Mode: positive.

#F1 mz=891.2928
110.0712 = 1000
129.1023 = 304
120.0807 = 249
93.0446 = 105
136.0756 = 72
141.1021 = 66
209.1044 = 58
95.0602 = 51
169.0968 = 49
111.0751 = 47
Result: Low-mass fragments fit 141.1021 C7H13N2O+, 136.0756 C8H10NO+, 129.1023 C6H13N2O+, 120.0807 C8H10N+, 110.0712 C5H8N3+, 95.0602 C5H7N2+, 93.0446 C5H5N2+. Possible markers: 120.0807 (phenylalanine immonium), 110.0712 (histidine immonium). No formula scored well. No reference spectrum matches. The spectrum may be mixed. RT = 950 s Energy setting: 50.

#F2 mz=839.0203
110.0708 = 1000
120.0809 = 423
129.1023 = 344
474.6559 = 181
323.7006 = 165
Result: Low-mass fragments fit 129.1023 C6H13N2O+, 120.0809 C8H10N+, 110.0708 C5H8N3+. Possible markers: 120.0809 (phenylalanine immonium), 110.0708 (histidine immonium). No formula scored well. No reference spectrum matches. RT = 974 s Energy setting: 50.

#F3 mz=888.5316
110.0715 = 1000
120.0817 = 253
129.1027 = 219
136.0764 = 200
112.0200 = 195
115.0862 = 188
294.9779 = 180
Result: Low-mass fragments fit 115.0862 C5H11N2O+, 110.0715 C5H8N3+. Possible markers: 110.0715 (histidine immonium). No formula scored well. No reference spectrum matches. The spectrum may be mixed. RT = 981 s Energy setting: 50.

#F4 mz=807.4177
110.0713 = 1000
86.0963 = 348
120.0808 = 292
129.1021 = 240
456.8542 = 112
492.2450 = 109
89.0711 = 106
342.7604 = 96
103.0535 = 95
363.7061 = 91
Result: Low-mass fragments fit 129.1021 C6H13N2O+, 120.0808 C8H10N+, 110.0713 C5H8N3+, 89.0711 C3H9N2O+, 86.0963 C5H12N+. Possible markers: 120.0808 (phenylalanine immonium), 110.0713 (histidine immonium), 86.0963 (leucine or isoleucine immonium). No formula scored well. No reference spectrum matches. RT = 1005 s Energy setting: 50.

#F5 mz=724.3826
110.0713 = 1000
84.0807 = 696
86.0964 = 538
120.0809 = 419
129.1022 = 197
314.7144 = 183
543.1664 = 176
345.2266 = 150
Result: Low-mass fragments fit 129.1022 C6H13N2O+, 120.0809 C8H10N+, 110.0713 C5H8N3+, 86.0964 C5H12N+, 84.0807 C5H10N+. Possible markers: 120.0809 (phenylalanine immonium), 110.0713 (histidine immonium), 86.0964 (leucine or isoleucine immonium). No formula scored well. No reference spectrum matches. RT = 1006 s Energy setting: 50.

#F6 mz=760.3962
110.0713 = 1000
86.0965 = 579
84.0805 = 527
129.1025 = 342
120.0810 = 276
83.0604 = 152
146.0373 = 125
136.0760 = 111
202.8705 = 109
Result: Low-mass fragments fit 129.1025 C6H13N2O+, 120.0810 C8H10N+, 110.0713 C5H8N3+, 86.0965 C5H12N+, 84.0805 C5H10N+, 83.0604 C4H7N2+. Possible markers: 120.0810 (phenylalanine immonium), 110.0713 (histidine immonium), 86.0965 (leucine or isoleucine immonium). No formula scored well. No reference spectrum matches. The spectrum may be mixed. RT = 1036 s Energy setting: 50.

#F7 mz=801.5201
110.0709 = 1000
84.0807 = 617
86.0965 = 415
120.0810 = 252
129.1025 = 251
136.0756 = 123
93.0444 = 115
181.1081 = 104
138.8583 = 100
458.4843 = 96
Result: Low-mass fragments fit 136.0756 C8H10NO+, 129.1025 C6H13N2O+, 120.0810 C8H10N+, 110.0709 C5H8N3+, 93.0444 C5H5N2+, 86.0965 C5H12N+, 84.0807 C5H10N+. Possible markers: 120.0810 (phenylalanine immonium), 110.0709 (histidine immonium), 86.0965 (leucine or isoleucine immonium). No formula scored well. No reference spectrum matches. The spectrum may be mixed. RT = 1036 s Energy setting: 50.

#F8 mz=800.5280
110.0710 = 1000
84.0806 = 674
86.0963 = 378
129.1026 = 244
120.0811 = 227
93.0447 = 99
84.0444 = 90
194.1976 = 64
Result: Low-mass fragments fit 129.1026 C6H13N2O+, 120.0811 C8H10N+, 110.0710 C5H8N3+, 93.0447 C5H5N2+, 86.0963 C5H12N+, 84.0806 C5H10N+, 84.0444 C4H6NO+. Possible markers: 120.0811 (phenylalanine immonium), 110.0710 (histidine immonium), 86.0963 (leucine or isoleucine immonium). No formula scored well. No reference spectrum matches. The spectrum may be mixed. RT = 1038 s Energy setting: 50.

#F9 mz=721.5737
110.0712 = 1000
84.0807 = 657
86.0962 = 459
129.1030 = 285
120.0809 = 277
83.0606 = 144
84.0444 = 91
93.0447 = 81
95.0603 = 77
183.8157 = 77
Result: Low-mass fragments fit 120.0809 C8H10N+, 110.0712 C5H8N3+, 95.0603 C5H7N2+, 93.0447 C5H5N2+, 86.0962 C5H12N+, 84.0807 C5H10N+, 84.0444 C4H6NO+, 83.0606 C4H7N2+. Possible markers: 120.0809 (phenylalanine immonium), 110.0712 (histidine immonium), 86.0962 (leucine or isoleucine immonium). No formula scored well. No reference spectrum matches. The spectrum may be mixed. RT = 1038 s Energy setting: 50.

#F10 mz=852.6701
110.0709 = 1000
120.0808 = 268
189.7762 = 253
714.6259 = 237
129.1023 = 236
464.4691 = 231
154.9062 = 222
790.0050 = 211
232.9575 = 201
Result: Low-mass fragments fit 129.1023 C6H13N2O+, 120.0808 C8H10N+, 110.0709 C5H8N3+. Possible markers: 120.0808 (phenylalanine immonium), 110.0709 (histidine immonium). No formula scored well. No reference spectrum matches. RT = 1044 s Energy setting: 50.

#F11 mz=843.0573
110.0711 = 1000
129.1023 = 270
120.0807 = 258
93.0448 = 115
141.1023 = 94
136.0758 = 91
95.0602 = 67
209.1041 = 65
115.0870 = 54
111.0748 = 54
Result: Low-mass fragments fit 141.1023 C7H13N2O+, 136.0758 C8H10NO+, 129.1023 C6H13N2O+, 120.0807 C8H10N+, 110.0711 C5H8N3+, 95.0602 C5H7N2+, 93.0448 C5H5N2+. Possible markers: 120.0807 (phenylalanine immonium), 110.0711 (histidine immonium). No formula scored well. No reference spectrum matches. RT = 1045 s Energy setting: 50.

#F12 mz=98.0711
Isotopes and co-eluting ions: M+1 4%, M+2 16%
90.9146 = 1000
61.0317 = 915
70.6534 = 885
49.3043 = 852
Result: The ion is C4H8N3+. A better scan would help confirm this. Much of the strong signal is not assigned to this ion. RT = 1078 s Energy setting: 50.

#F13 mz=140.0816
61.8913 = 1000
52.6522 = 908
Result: The ion is C6H10N3O+. Another ion of the same compound would help confirm this. Much of the strong signal is not assigned to this ion. The spectrum may be mixed. RT = 1121 s Energy setting: 50.

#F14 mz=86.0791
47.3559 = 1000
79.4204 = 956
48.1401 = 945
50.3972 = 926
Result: Ion formula probably C4H9N2+. The selected precursor is its M+1 isotope peak. The spectrum may be mixed. RT = 1121 s Energy setting: 50.

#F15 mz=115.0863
72.0808 = 1000 (C4H10N+)
70.0652 = 428 (C4H8N+)
55.0541 = 258 (C4H7+)
115.0867 = 198 (C5H11N2O+ (precursor))
87.0915 = 176 (C4H11N2+)
111.1045 = 166
Result: C5H11N2O+; most likely C5H10N2O as [M+H]+. No structure assigned. The spectrum may be mixed. RT = 1152 s Energy setting: 50.

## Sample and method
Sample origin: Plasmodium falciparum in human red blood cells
Mass spectrometer: Thermo Orbitrap Exploris 240
Material: red blood cells
Health: infected
Time: 8 h
Dose: 41 µM
Strain: PfD7-GFP
Sample: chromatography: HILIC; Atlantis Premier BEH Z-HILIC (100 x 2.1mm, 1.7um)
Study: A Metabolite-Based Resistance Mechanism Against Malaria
